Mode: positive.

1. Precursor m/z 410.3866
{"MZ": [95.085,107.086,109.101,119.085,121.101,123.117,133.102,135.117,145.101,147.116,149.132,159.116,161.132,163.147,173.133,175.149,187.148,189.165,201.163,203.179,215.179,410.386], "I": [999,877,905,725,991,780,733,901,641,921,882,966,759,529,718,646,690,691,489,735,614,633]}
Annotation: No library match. No formula scored well. Fragments with one fitting formula: 173.133 C13H17+, 161.132 C12H17+, 159.116 C12H15+, 149.132 C11H17+, 145.101 C11H13+, 135.117 C10H15+, 133.102 C10H13+, 123.117 C9H15+, 121.101 C9H13+, 119.085 C9H11+, 109.101 C8H13+, 107.086 C8H11+, 95.085 C7H11+. It comes off at 8.9 min.

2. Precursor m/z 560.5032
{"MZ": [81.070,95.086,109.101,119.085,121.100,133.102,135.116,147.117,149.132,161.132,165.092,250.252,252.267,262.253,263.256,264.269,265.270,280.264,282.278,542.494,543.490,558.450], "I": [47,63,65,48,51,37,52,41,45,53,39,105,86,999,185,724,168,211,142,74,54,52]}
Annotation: C36H66NO3+; most likely C36H65NO3 as [M+H]+. No structure assigned. (p = 0.89). It comes off at 8.9 min.
Peak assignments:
m/z 81.070 C6H9+
m/z 95.086 C7H11+
m/z 109.101 C8H13+
m/z 119.085 C9H11+
m/z 121.100 C9H13+
m/z 135.116 C10H15+
m/z 147.117 C11H15+
m/z 149.132 C11H17+
m/z 161.132 C12H17+
m/z 262.253 C18H32N+
m/z 264.269 C18H34N+
m/z 280.264 C18H34NO+
m/z 282.278 C18H36NO+
m/z 542.494 C36H64NO2+ (loss of H2O)

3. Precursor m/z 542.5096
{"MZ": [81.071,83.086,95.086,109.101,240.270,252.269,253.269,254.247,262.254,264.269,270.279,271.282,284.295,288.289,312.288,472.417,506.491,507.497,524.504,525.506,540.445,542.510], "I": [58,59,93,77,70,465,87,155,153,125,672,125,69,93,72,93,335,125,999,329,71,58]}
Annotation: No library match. No formula scored well. Fragments with one fitting formula: 109.101 C8H13+, 95.086 C7H11+, 83.086 C6H11+. It comes off at 8.9 min.

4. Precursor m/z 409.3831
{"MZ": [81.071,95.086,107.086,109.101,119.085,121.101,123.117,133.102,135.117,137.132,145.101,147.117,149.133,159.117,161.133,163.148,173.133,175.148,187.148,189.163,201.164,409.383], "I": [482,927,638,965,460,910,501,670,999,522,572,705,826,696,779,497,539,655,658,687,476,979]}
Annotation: Best ion formula, uncertain: C30H49+. The call may need more than this one scan. (p = 0.82). It comes off at 8.9 min.
Peak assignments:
m/z 95.086 C7H11+
m/z 107.086 C8H11+
m/z 109.101 C8H13+
m/z 119.085 C9H11+
m/z 121.101 C9H13+
m/z 123.117 C9H15+
m/z 133.102 C10H13+
m/z 135.117 C10H15+
m/z 137.132 C10H17+
m/z 145.101 C11H13+
m/z 147.117 C11H15+
m/z 149.133 C11H17+
m/z 159.117 C12H15+
m/z 161.133 C12H17+
m/z 163.148 C12H19+
m/z 173.133 C13H17+
m/z 175.148 C13H19+
m/z 187.148 C14H19+
m/z 189.163 C14H21+
m/z 201.164 C15H21+
m/z 409.383 precursor

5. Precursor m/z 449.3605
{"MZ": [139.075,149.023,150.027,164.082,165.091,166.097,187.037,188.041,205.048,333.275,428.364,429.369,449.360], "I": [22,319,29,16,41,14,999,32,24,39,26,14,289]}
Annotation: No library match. Candidate ion formulas, none certain: C26H50NaO4+ (score 0.13, explains 65%). It comes off at 8.9 min.

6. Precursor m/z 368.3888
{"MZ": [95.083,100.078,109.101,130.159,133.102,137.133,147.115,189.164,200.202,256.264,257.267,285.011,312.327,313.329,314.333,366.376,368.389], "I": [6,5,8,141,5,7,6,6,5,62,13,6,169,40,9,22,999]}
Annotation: C24H50NO+; most likely C24H49NO as [M+H]+. No structure assigned. It comes off at 9.0 min.

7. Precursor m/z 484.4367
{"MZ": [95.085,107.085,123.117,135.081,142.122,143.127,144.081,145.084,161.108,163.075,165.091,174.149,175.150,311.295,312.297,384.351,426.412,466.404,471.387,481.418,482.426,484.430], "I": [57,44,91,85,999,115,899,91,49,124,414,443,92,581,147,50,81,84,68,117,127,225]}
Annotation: Best ion formula, uncertain: C29H58NO4+. (p = 0.71). It comes off at 9.0 min.
Peak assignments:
m/z 107.085 C8H11+
m/z 123.117 C9H15+
m/z 135.081 C9H11O+
m/z 142.122 C8H16NO+
m/z 144.081 C10H10N+
m/z 163.075 C10H11O2+
m/z 165.091 C10H13O2+
m/z 174.149 C9H20NO2+
m/z 311.295 C20H39O2+

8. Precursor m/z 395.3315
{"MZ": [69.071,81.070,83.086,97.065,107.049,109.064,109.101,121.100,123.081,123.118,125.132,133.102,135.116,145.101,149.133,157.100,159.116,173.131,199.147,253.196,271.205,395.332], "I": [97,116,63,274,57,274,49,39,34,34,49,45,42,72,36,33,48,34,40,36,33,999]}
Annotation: Best ion formula, uncertain: C28H43O+. The call may need more than this one scan. (p = 0.64). It comes off at 9.0 min.
Peak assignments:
m/z 81.070 C6H9+
m/z 83.086 C6H11+
m/z 97.065 C6H9O+
m/z 107.049 C7H7O+
m/z 109.064 C7H9O+
m/z 109.101 C8H13+
m/z 123.081 C8H11O+
m/z 125.132 C9H17+
m/z 133.102 C10H13+
m/z 135.116 C10H15+
m/z 145.101 C11H13+
m/z 149.133 C11H17+
m/z 199.147 C15H19+
m/z 253.196 C19H25+
m/z 395.332 precursor

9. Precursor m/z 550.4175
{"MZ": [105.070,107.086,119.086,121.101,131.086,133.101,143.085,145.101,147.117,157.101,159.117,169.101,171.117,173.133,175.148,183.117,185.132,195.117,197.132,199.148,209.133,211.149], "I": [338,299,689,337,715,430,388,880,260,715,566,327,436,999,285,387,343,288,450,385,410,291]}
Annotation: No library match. No formula scored well. Fragments with one fitting formula: 173.133 C13H17+, 171.117 C13H15+, 169.101 C13H13+, 159.117 C12H15+, 157.101 C12H13+, 147.117 C11H15+, 145.101 C11H13+, 143.085 C11H11+, 133.101 C10H13+, 131.086 C10H11+, 121.101 C9H13+, 119.086 C9H11+, 107.086 C8H11+, 105.070 C8H9+. It comes off at 9.1 min.

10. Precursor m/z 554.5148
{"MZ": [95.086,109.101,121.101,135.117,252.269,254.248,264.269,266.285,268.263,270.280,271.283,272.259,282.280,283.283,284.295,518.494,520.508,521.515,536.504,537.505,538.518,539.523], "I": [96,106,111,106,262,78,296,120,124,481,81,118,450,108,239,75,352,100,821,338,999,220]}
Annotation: Composition C34H68NO4+; not identified further. Likely class: Sphingolipids. (p = 1.00). It comes off at 9.1 min.
Peak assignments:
m/z 95.086 C7H11+
m/z 109.101 C8H13+
m/z 121.101 C9H13+
m/z 135.117 C10H15+
m/z 252.269 C17H34N+
m/z 254.248 C16H32NO+
m/z 264.269 C18H34N+
m/z 266.285 C18H36N+
m/z 268.263 C17H34NO+
m/z 270.280 C17H36NO+
m/z 272.259 C16H34NO2+
m/z 282.280 C18H36NO+
m/z 284.295 C18H38NO+
m/z 518.494 C34H64NO2+ (loss of 2 H2O)
m/z 536.504 C34H66NO3+ (loss of H2O)

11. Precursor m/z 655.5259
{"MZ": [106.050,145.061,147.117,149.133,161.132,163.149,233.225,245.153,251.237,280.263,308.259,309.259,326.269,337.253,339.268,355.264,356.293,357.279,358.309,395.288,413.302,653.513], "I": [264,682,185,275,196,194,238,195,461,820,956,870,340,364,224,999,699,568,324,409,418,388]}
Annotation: C37H71N2O7+; most likely C37H70N2O7 as [M+H]+. No structure assigned. Likely class: Carboxylic acids and derivatives. (p = 0.96). It comes off at 9.3 min.
Ranked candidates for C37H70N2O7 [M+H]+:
CC(C)CCCCCCCCCCCC(=O)OC(CCCCCCCCCCCC(C)C)CC(=O)NCC(=O)NC(CO)C(=O)O (0.30)
NAGlySer 15:0/17:0, CCCCCCCCCCCCCCC(=O)OC(CCCCCCCC)CCCCCCCC(=O)NCC(=O)NC(CO)C(=O)O (0.14)
CCCC(C)CCCCCCCCCC(CC(=O)NCC(=O)NC(CO)C(=O)O)OC(=O)CCCCCCCCCCCC(C)C (0.05)
something else (0.51)
Peak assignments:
m/z 106.050 C3H8NO3+
m/z 145.061 C5H9N2O3+
m/z 147.117 C11H15+
m/z 149.133 C11H17+
m/z 161.132 C12H17+
m/z 163.149 C12H19+
m/z 245.153 C16H21O2+
m/z 251.237 C17H31O+
m/z 280.263 C18H34NO+
m/z 308.259 C19H34NO2+
m/z 326.269 C19H36NO3+
m/z 337.253 C24H33O+
m/z 339.268 C24H35O+
m/z 355.264 C24H35O2+
m/z 357.279 C24H37O2+
m/z 413.302 C22H41N2O5+

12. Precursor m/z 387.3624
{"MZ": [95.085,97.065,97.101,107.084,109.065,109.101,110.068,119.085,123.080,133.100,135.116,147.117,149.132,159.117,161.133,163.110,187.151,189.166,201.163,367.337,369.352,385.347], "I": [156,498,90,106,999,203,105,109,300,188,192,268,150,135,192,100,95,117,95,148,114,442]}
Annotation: Likely Cholesterol, CC(C)CCCC(C)C1CCC2C3CC=C4CC(O)CCC4(C)C3CCC12C or a close isomer (C27H46O, [M+H]+). Likely class: Steroids and steroid derivatives. (p = 0.78). It comes off at 9.4 min.
Ranked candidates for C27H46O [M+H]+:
Cholesterol, CC(C)CCCC(C)C1CCC2C3CC=C4CC(O)CCC4(C)C3CCC12C (0.14)
CC(C)CCCC(C)CC1CCC2C1CCC1C2CC=C2CC(O)CCC21C (0.06)
CC(C)CCCC(C)C1CC2C3CC=C4CC(O)CCC4(C)C3CCC2(C)C1 (0.05)
CC(CCC(C)(C)C)C1CCC2C3CC=C4CC(O)CCC4(C)C3CCC12C (0.04)
CCCCCCC(C)C1CCC2C3CC=C4CC(O)CCC4(C)C3CCC12C (0.04)
something else (0.67)
Peak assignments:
m/z 95.085 C7H11+
m/z 97.065 C6H9O+
m/z 97.101 C7H13+
m/z 109.065 C7H9O+
m/z 109.101 C8H13+
m/z 119.085 C9H11+
m/z 123.080 C8H11O+
m/z 133.100 C10H13+
m/z 135.116 C10H15+
m/z 147.117 C11H15+
m/z 149.132 C11H17+
m/z 159.117 C12H15+
m/z 161.133 C12H17+
m/z 201.163 C15H21+
m/z 369.352 C27H45+ (loss of H2O)

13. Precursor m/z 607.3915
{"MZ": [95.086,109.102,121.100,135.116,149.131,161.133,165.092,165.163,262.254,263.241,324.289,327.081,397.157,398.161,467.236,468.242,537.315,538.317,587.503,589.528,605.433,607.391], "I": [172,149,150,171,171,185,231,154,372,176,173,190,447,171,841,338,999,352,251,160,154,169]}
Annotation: Composition C38H56O4P+; not identified further. This scan alone may not settle the call. It comes off at 9.5 min.

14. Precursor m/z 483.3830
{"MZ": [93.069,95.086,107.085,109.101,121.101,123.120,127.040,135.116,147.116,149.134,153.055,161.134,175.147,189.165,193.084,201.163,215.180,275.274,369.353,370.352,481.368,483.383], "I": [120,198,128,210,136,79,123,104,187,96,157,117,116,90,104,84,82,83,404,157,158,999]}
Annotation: Composition C32H51O3+; not identified further. (p = 0.94). It comes off at 9.6 min.
Peak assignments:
m/z 93.069 C7H9+
m/z 95.086 C7H11+
m/z 107.085 C8H11+
m/z 109.101 C8H13+
m/z 121.101 C9H13+
m/z 135.116 C10H15+
m/z 147.116 C11H15+
m/z 153.055 C8H9O3+
m/z 175.147 C13H19+
m/z 201.163 C15H21+
m/z 215.180 C16H23+
m/z 275.274 C20H35+
m/z 483.383 precursor

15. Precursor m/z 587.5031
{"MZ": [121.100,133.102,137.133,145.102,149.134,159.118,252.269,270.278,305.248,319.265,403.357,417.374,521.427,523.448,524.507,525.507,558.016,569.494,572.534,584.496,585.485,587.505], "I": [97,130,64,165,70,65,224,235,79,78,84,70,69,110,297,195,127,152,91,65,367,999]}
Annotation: Best ion formula, uncertain: C38H67O4+. This scan alone may not settle the call. It comes off at 9.6 min.

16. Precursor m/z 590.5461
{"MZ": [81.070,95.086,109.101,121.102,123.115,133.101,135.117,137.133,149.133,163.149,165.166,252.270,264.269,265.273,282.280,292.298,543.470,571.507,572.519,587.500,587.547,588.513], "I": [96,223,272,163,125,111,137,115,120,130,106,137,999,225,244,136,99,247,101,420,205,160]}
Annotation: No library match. No formula scored well. Fragments with one fitting formula: 149.133 C11H17+, 137.133 C10H17+, 135.117 C10H15+, 133.101 C10H13+, 121.102 C9H13+, 109.101 C8H13+, 95.086 C7H11+, 81.070 C6H9+. It comes off at 9.8 min.

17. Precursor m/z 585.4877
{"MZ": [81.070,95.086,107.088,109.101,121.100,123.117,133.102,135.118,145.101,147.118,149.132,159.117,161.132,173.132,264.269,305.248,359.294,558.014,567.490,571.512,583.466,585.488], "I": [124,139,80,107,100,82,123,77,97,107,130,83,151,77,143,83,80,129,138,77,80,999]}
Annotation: Best ion formula, uncertain: C38H65O4+. It comes off at 9.9 min.

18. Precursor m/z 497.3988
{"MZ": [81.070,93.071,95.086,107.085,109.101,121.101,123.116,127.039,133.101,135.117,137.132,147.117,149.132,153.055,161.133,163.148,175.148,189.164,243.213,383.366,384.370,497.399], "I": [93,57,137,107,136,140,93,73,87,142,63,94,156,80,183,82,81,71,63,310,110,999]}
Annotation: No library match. No formula scored well. Fragments with one fitting formula: 163.148 C12H19+, 161.133 C12H17+, 153.055 C8H9O3+, 147.117 C11H15+, 135.117 C10H15+, 133.101 C10H13+, 127.039 C6H7O3+, 123.116 C9H15+, 109.101 C8H13+, 107.085 C8H11+, 95.086 C7H11+, 81.070 C6H9+. It comes off at 9.9 min.

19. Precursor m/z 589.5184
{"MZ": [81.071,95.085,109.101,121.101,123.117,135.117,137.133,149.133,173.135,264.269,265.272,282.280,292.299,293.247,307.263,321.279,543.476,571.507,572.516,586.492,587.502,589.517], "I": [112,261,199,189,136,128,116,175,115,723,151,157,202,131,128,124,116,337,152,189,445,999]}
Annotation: Best ion formula, uncertain: C36H70NaO4+. This scan alone may not settle the call. (p = 0.68). It comes off at 9.9 min.
Peak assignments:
m/z 81.071 C6H9+
m/z 95.085 C7H11+
m/z 109.101 C8H13+
m/z 121.101 C9H13+
m/z 123.117 C9H15+
m/z 135.117 C10H15+
m/z 137.133 C10H17+
m/z 149.133 C11H17+
m/z 293.247 C19H33O2+
m/z 307.263 C20H35O2+
m/z 321.279 C21H37O2+
m/z 543.476 C34H64NaO3+ (loss of C2H6O)
m/z 571.507 C36H68NaO3+ (loss of H2O)
m/z 589.517 precursor

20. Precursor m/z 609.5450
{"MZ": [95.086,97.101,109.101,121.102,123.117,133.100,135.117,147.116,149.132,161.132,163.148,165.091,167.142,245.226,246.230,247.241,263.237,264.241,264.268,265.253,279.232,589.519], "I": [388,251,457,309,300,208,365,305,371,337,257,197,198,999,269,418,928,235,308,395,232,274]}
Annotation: Best ion formula, uncertain: C38H73O5+. It comes off at 9.9 min.
Peak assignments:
m/z 95.086 C7H11+
m/z 97.101 C7H13+
m/z 109.101 C8H13+
m/z 121.102 C9H13+
m/z 123.117 C9H15+
m/z 135.117 C10H15+
m/z 147.116 C11H15+
m/z 149.132 C11H17+
m/z 161.132 C12H17+
m/z 163.148 C12H19+
m/z 165.091 C10H13O2+
m/z 167.142 C11H19O+
m/z 245.226 C18H29+
m/z 247.241 C18H31+
m/z 263.237 C18H31O+
m/z 265.253 C18H33O+
m/z 279.232 C18H31O2+

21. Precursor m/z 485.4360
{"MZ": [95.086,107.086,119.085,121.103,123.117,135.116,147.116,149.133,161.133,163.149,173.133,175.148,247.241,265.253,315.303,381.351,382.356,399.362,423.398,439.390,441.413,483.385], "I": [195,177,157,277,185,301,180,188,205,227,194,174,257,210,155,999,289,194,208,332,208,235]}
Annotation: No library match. No formula scored well. Fragments with one fitting formula: 163.149 C12H19+, 161.133 C12H17+, 135.116 C10H15+, 123.117 C9H15+, 119.085 C9H11+, 107.086 C8H11+, 95.086 C7H11+. It comes off at 10.0 min.

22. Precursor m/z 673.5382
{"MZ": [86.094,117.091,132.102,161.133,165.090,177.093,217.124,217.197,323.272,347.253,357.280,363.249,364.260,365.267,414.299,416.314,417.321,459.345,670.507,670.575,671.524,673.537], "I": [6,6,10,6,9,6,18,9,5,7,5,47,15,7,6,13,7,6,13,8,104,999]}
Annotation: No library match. No formula scored well. Fragments with one fitting formula: 161.133 C12H17+, 132.102 C6H14NO2+, 117.091 C6H13O2+. It comes off at 10.0 min.

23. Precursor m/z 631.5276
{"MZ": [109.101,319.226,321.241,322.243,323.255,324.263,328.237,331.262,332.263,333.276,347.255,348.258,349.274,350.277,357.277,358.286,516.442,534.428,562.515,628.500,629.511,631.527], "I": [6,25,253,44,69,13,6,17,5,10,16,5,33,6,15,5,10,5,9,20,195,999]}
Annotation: Best ion formula, uncertain: C38H72NaO5+. It comes off at 10.0 min.
Peak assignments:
m/z 319.226 C20H31O3+
m/z 321.241 C18H34NaO3+
m/z 323.255 C18H36NaO3+
m/z 331.262 C20H36NaO2+
m/z 347.255 C20H36NaO3+
m/z 349.274 C22H37O3+
m/z 357.277 C22H38NaO2+
m/z 631.527 precursor
